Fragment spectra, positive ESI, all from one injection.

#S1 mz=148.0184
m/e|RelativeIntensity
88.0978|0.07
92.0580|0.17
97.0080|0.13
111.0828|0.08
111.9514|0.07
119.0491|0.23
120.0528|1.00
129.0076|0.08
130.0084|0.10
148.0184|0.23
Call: Losses from the precursor: H2O to 130.0084. Elutes at 6.7 min.

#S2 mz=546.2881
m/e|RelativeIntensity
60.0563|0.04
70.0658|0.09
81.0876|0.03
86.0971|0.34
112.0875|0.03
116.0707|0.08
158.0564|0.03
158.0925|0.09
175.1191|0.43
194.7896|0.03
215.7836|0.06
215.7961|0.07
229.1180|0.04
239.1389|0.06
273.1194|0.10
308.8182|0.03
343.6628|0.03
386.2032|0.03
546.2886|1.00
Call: By mass alone: 158.0925 C6H12N3O2+, 116.0707 C5H10NO2+, 112.0875 C5H10N3+, 86.0971 C5H12N+, 70.0658 C4H8N+. Possible markers: 86.0971 (leucine or isoleucine immonium), 70.0658 (proline immonium). Elutes at 4.3 min.

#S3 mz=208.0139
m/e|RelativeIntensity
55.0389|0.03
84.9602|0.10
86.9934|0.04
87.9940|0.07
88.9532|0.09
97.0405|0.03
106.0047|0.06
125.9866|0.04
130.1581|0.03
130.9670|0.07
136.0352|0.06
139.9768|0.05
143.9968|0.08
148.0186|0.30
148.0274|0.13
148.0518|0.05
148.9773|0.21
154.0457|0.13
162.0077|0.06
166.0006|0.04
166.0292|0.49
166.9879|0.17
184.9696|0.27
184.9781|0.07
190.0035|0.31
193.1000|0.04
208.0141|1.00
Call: Probably not a sample metabolite as such: iron adduct ion, FeC4H12N2O4+. Estimated probability 0.50. Elutes at 4.6 min.

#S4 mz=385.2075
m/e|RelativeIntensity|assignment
69.0341|0.03|
70.0658|0.83|C4H8N+
72.0815|0.03|
73.0290|0.05|C3H5O2+
73.0655|0.05|C4H9O+
74.0607|0.03|
84.0451|0.12|C4H6NO+
84.0815|0.05|C5H10N+
85.0290|0.15|C4H5O2+
86.0970|0.05|C5H12N+
97.0288|0.06|C5H5O2+
102.0551|0.02|
112.0871|0.04|
115.0393|0.04|
116.0706|0.03|
127.0393|0.04|C6H7O3+
136.0617|0.02|
139.0868|0.05|C7H11N2O+
141.1022|0.02|
145.0495|0.12|C6H9O4+
153.0660|0.17|C7H9N2O2+
157.1083|0.03|
163.0602|0.05|C6H11O5+
169.1334|0.05|C9H17N2O+
171.0764|0.63|C7H11N2O3+
175.1193|0.05|C6H15N4O2+
182.0813|0.07|C9H12NO3+
187.1082|0.02|
203.1025|0.20|C8H15N2O4+ loss of C9H14N2O2
215.1391|1.00|C10H19N2O3+ loss of C7H10N2O3
217.1159|0.03|
254.1615|0.03|
368.1809|0.03|
368.2292|0.03|
372.2224|0.02|
385.2078|0.16|precursor
Call: Tentative composition C17H29N4O6+. Estimated probability 0.60. Elutes at 4.3 min.

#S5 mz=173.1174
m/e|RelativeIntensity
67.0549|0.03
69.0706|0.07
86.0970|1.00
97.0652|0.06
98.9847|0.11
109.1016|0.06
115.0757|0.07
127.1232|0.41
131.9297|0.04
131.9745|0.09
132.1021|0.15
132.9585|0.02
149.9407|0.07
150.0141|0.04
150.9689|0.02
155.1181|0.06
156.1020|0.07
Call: By mass alone: 132.1021 C6H14NO2+, 127.1232 C7H15N2+, 115.0757 C6H11O2+, 109.1016 C8H13+, 97.0652 C6H9O+, 69.0706 C5H9+. Elutes at 5.2 min.

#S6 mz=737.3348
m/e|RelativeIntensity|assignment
70.0658|0.91|C4H8N+
74.0606|0.08|C3H8NO+
84.0449|0.16|C4H6NO+
102.0554|0.48|C4H8NO2+
136.0757|0.39|C8H10NO+
153.1022|0.08|C8H13N2O+
171.1128|0.57|C8H15N2O2+
181.0967|0.08|
183.1126|0.15|C9H15N2O2+
199.1077|1.00|C9H15N2O3+
227.1026|0.74|C10H15N2O4+
229.1182|0.27|C10H17N2O4+
247.1072|0.22|C11H13N5O2+•
247.1285|0.07|
264.1343|0.05|C13H18N3O3+
265.1181|0.50|
266.1133|0.08|
275.1021|0.09|
293.1132|0.34|C14H17N2O5+
300.1557|0.05|C13H22N3O5+
310.1389|0.22|
328.1301|0.06|C17H18N3O4+
328.1501|0.81|C12H20N6O5+•
390.1664|0.20|C19H24N3O6+
410.1914|0.07|
422.1547|0.06|
463.2189|0.19|
473.2011|0.07|C18H29N6O9+
491.2133|0.38|C22H35O12+
519.2064|0.10|C19H31N6O11+
592.2604|0.08|
602.2457|0.10|C28H36N5O10+ loss of C5H13NO3
620.2557|0.39|
636.2843|0.09|
719.3214|0.07|
737.3354|0.93|precursor
Call: Tentative composition C33H49N6O13+. Estimated probability 0.55. Elutes at 6.7 min.

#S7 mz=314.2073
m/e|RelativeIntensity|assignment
70.0658|0.59|C4H8N+
72.0814|0.14|C4H10N+
86.0970|0.10|C5H12N+
89.0602|0.13|
97.0287|0.05|C5H5O2+
98.0603|0.02|
99.0555|0.02|
116.0708|0.04|
135.0652|0.05|C5H11O4+ loss of C10H17N3
136.0618|0.07|C4H10NO4+ loss of C11H18N2
169.1335|0.16|C9H17N2O+ loss of C6H11NO3
175.1187|0.04|
197.1284|0.17|C10H17N2O2+ loss of C5H11NO2
199.1078|0.03|
215.1390|1.00|C10H19N2O3+ loss of C5H9NO
216.1423|0.05|
258.1316|0.04|
314.2074|0.24|precursor
Call: Tentatively Val-Pro-Val, CC(C)C(N)C(=O)N1CCCC1C(=O)NC(C(=O)O)C(C)C or a related isomer (C15H27N3O4, [M+H]+). Estimated probability 0.55. Elutes at 4.3 min.
Ranked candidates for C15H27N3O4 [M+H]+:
Val-Pro-Val, CC(C)C(N)C(=O)N1CCCC1C(=O)NC(C(=O)O)C(C)C, p=0.55
none of these, p=0.45

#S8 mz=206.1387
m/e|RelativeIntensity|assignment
58.0658|0.12|C3H8N+ loss of C6H12O4
60.9194|0.05|
74.0242|0.09|C2H4NO2+ loss of C7H16O2
76.0764|0.89|C3H10NO+ loss of C6H10O3
101.1094|0.05|
102.0553|0.23|C4H8NO2+ loss of C5H12O2
147.0632|0.15|
157.1925|0.06|
164.9436|0.05|
168.0441|0.06|
170.1174|0.19|C9H16NO2+ loss of 2 H2O
188.0012|0.14|
188.1282|0.42|C9H18NO3+ loss of H2O
189.0741|0.39|
206.1387|1.00|precursor
Call: Tentatively Dexpanthenol, CC(C)(CO)C(O)C(=O)NCCCO (C9H19NO4, [M+H]+). Likely class: Fatty Acyls. Estimated probability 0.56. Elutes at 6.1 min.
Ranked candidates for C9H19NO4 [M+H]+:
Dexpanthenol, CC(C)(CO)C(O)C(=O)NCCCO, p=0.56
none of these, p=0.44

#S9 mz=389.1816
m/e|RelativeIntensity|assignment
61.9797|0.05|
70.0658|1.00|C4H8N+
72.0815|0.23|C4H10N+
84.0817|0.06|C5H10N+
86.0970|0.63|C5H12N+
96.9650|0.05|
120.0810|0.07|C8H10N+
136.0756|0.07|C8H10NO+
137.1098|0.06|
157.0972|0.62|C7H13N2O2+
159.0919|0.15|C10H11N2+
185.0921|0.43|C8H13N2O3+
188.0709|0.31|C11H10NO2+
205.0970|0.24|C11H13N2O2+ loss of C8H12N2O3
217.0723|0.09|C10H9N4O2+ loss of C9H16O3
217.0857|0.06|C13H13O3+ loss of C6H12N4O2
302.1501|0.57|C16H20N3O3+ loss of C3H5NO2
305.1612|0.07|C15H21N4O3+ loss of C4H4O2
346.2983|0.05|
367.1327|0.07|
389.1811|0.35|precursor
Call: Tentatively NC(CO)C(=O)N1CCCC1C(=O)NC(Cc1c[nH]c2ccccc12)C(=O)O or a related isomer (C19H24N4O5, [M+H]+). Likely class: Carboxylic acids and derivatives. Estimated probability 0.55. Elutes at 6.7 min.
Ranked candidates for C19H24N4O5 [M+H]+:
NC(CO)C(=O)N1CCCC1C(=O)NC(Cc1c[nH]c2ccccc12)C(=O)O, p=0.55
none of these, p=0.45

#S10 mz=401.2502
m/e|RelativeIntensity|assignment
59.8995|0.03|
70.0657|0.05|C4H8N+
86.0970|0.33|C5H12N+
112.0872|0.04|C5H10N3+
115.0871|0.03|C5H11N2O+
116.0207|0.02|
116.0703|0.03|C5H10NO2+
133.0971|0.03|C5H13N2O2+
156.1131|0.08|C7H14N3O+
158.0924|0.07|C6H12N3O2+
175.1190|0.27|C6H15N4O2+
227.1390|0.05|C11H19N2O3+ loss of C6H14N4O2
271.1763|0.16|C12H23N4O3+ loss of C5H10N2O2
303.0674|0.02|
401.2505|1.00|precursor
Call: Tentative composition C17H33N6O5+. Estimated probability 0.57. Elutes at 4.5 min.

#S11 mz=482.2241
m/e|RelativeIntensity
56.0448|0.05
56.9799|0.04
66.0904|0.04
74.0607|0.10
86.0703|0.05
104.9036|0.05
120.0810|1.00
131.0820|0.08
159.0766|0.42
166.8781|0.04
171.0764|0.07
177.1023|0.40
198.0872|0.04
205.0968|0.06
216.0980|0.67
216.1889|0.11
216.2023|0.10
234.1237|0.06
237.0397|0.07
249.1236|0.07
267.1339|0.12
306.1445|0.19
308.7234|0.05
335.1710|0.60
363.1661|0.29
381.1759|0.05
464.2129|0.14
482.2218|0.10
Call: By mass alone: 171.0764 C7H11N2O3+, 159.0766 C6H11N2O3+, 131.0820 C5H11N2O2+, 120.0810 C8H10N+, 74.0607 C3H8NO+. Possible markers: 120.0810 (phenylalanine immonium). Elutes at 4.3 min.

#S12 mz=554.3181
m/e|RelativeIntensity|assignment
53.9047|0.03|
70.0658|0.54|C4H8N+
72.0812|0.04|
75.0406|0.03|
85.0896|0.04|
86.0970|0.14|C5H12N+
102.0553|0.04|C4H8NO2+
103.8964|0.03|
110.8525|0.03|
118.0863|0.07|C5H12NO2+
183.1492|0.15|C10H19N2O+
199.1075|0.07|C9H15N2O3+
203.2042|0.04|
203.7728|0.03|
209.0923|0.06|C10H13N2O3+
211.1438|0.15|
215.1391|1.00|C10H19N2O3+
217.0863|0.05|C13H13O3+
227.1021|0.18|C8H13N5O3+•
290.7818|0.03|
326.1715|0.06|C15H24N3O5+
340.1869|0.17|C16H26N3O5+
441.2336|0.14|
454.4941|0.03|
473.7648|0.03|
554.3185|0.52|precursor
Call: Tentative composition C26H44N5O8+. Estimated probability 0.65. Elutes at 6.7 min.
Ranked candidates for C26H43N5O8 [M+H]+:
CCC(C)C(NC(=O)C1CCCN1C(=O)CCC(N)C(=O)O)C(=O)N1CCCC1C(=O)NC(C(=O)O)C(C)C (in silico), p=0.11
none of these, p=0.89

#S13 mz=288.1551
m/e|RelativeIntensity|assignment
70.0659|0.15|C4H8N+
86.0970|0.17|C5H12N+
111.0558|0.11|C5H7N2O+ loss of C7H15NO4
119.8548|0.06|
120.0811|0.17|C8H10N+ loss of C4H12N2O5
130.0500|0.08|C5H8NO3+ loss of C7H14N2O2
139.0501|0.08|C6H7N2O2+ loss of C6H15NO3
156.1021|0.07|C8H14NO2+ loss of C4H8N2O3
157.0610|1.00|C6H9N2O3+ loss of C6H13NO2
166.0866|0.08|C9H12NO2+ loss of C3H10N2O3
171.0765|0.10|C7H11N2O3+ loss of C5H11NO2
175.1187|0.15|
184.0966|0.24|C9H14NO3+ loss of C3H8N2O2
225.1237|0.09|C11H17N2O3+ loss of CH5NO2
271.1294|0.29|C12H19N2O5+ loss of NH3
288.1555|0.45|precursor
Call: Ion C12H22N3O5+, likely [M+H]+ of C12H21N3O5; structure open. Estimated probability 0.75. Elutes at 6.0 min.

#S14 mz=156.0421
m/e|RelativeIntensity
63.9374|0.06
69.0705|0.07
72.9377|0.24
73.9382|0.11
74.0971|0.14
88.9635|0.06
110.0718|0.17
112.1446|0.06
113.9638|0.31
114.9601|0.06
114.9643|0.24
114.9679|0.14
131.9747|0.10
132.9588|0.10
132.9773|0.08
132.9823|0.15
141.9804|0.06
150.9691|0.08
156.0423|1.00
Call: Reads as inorganic or metal-containing ion. Estimated probability 0.80. Elutes at 5.9 min.

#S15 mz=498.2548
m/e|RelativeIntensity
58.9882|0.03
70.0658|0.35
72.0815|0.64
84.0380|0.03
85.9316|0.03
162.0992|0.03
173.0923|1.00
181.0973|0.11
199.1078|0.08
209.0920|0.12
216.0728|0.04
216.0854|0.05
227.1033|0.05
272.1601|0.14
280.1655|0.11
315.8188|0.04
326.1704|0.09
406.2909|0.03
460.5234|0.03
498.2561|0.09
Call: By mass alone: 173.0923 C7H13N2O3+, 72.0815 C4H10N+, 70.0658 C4H8N+. Possible markers: 70.0658 (proline immonium). Elutes at 5.9 min.

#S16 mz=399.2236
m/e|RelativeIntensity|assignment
53.9985|0.04|
58.8895|0.04|
67.9071|0.04|
70.0658|0.59|C4H8N+
71.0547|0.05|
84.0450|0.06|C4H6NO+
85.8867|0.05|
86.0969|0.14|C5H12N+
111.0440|0.05|C6H7O2+
149.0449|0.22|C5H9O5+
153.0662|0.21|C7H9N2O2+
167.0555|0.48|C5H11O6+
171.0764|0.47|C7H11N2O3+
182.0811|0.12|C9H12NO3+
207.2330|0.04|
216.9549|0.10|
225.1718|0.04|C11H21N4O+ loss of C7H10O5
229.1548|1.00|C11H21N2O3+ loss of C7H10N2O3
264.7180|0.04|
285.7450|0.06|
344.0636|0.04|
370.8895|0.04|
399.2241|0.16|precursor
Call: Tentative composition C18H31N4O6+. Estimated probability 0.67. Elutes at 6.2 min.

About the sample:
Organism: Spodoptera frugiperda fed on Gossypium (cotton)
Mass spectrometer: Q Exactive
Preparation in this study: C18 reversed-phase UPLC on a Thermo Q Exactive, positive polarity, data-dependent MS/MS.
Material: larval midgut content
Method: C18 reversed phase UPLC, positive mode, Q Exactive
Study: Massive Cotton pos gutcontent faeces
